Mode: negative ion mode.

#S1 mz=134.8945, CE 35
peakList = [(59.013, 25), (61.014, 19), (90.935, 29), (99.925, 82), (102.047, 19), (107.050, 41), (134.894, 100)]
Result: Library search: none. No formula scored well. The spectrum may be mixed. RT 21.4 min.

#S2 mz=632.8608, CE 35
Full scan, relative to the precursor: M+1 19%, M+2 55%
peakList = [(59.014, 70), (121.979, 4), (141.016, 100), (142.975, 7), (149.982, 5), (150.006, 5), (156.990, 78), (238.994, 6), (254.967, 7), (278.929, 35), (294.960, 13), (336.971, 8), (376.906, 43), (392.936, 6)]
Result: Probably not a sample metabolite as such: salt cluster ion, C7H13O20P2Na5K-. RT 7.2 min.

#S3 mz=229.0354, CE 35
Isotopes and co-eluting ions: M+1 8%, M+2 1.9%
peakList = [(59.013, 9, "C2H3O2-"), (67.908, 5), (78.959, 55), (79.055, 5, "C6H7-"), (95.050, 30, "C6H7O-"), (96.969, 51), (97.066, 100, "C6H9O-"), (102.055, 14), (113.060, 26, "C6H9O2-"), (123.044, 6, "C7H7O2-"), (128.035, 10), (138.980, 8), (141.055, 59, "C7H9O3- (C2O4 lost)"), (146.046, 11)]
Result: C9H9O7-; most likely C9H10O7 as [M-H]-. No structure assigned. A better scan would help confirm this. RT 6.0 min.
Possible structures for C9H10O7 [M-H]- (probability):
- 3-(3-carboxypropanoyl)-5-oxooxolane-2-carboxylic acid, O=C(O)CCC(=O)C1CC(=O)OC1C(=O)O (0.24)
- O=C(O)C=C1CC(=O)OC1(O)CCC(=O)O (0.14)
- 7-oxabicyclo[2.2.1]heptane-2,3,5-tricarboxylic acid, O=C(O)C1CC2OC1C(C(=O)O)C2C(=O)O (0.13)
- none of these (0.49)

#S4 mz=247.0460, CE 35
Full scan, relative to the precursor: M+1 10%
peakList = [(57.034, 12, "C3H5O-"), (74.024, 15), (78.959, 17), (97.066, 24, "C6H9O-"), (98.024, 27), (101.024, 100, "C4H5O3-"), (102.056, 40), (118.050, 10), (128.035, 46), (141.055, 10, "C7H9O3-"), (141.066, 14), (145.014, 88, "C5H5O5-"), (146.045, 17), (185.056, 22)]
Result: C9H11O8-; most likely C9H12O8 as [M-H]-. No structure assigned. RT 6.0 min.

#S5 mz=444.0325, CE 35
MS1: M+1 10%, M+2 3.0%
peakList = [(78.959, 80, "O3P-"), (96.960, 14), (96.969, 34, "H2O4P-"), (134.047, 17, "C5H4N5-"), (146.045, 3), (150.979, 4), (211.001, 4), (259.022, 5), (346.055, 100, "C10H13N5O7P- (H3PO4 lost)"), (347.058, 4)]
Result: Ion formula probably C10H16N5O11P2-. RT 6.2 min.

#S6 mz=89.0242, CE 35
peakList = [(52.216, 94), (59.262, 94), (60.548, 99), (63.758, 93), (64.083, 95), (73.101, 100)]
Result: The ion is C3H5O3-. Possibly formed in the source. Much of the strong signal is not assigned to this ion. RT 21.1 min.

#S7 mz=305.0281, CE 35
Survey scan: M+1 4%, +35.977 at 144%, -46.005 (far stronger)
peakList = [(71.013, 13, "C3H3O2-"), (78.959, 29, "O3P-"), (96.969, 19, "H2O4P-"), (115.003, 46, "C4H3O4-"), (133.014, 100, "C4H5O5-"), (140.187, 4), (171.006, 13, "C3H8O6P-")]
Result: Ion formula probably C7H14O11P-. RT 6.2 min.

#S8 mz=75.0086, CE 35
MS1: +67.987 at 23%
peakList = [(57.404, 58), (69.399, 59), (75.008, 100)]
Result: The ion is C2H3O3-. Possibly formed in the source. Much of the strong signal is not assigned to this ion. RT 9.3 min.

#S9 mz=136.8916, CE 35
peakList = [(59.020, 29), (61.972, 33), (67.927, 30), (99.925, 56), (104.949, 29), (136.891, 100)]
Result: Likely inorganic or metal-containing ion. The spectrum may be mixed. RT 19.9 min.

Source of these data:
Species: Vibrio cholerae
Instrument: Thermo Fusion Orbitrap
Material: bacterial cells
Genotype: wild type
Method: hilic neg
Strain: N16961 background
Run details: sample source: Bacterial origin
Study: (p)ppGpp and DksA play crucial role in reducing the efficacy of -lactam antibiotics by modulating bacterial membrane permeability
